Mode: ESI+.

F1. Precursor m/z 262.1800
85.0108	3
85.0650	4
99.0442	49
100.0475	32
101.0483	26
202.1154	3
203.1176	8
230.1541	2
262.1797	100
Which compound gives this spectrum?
Ion formula probably C16H24NO2+. It comes off at 4.4 min.

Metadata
Source given for the study: environmental samples
Acquired on: Q Exactive
Run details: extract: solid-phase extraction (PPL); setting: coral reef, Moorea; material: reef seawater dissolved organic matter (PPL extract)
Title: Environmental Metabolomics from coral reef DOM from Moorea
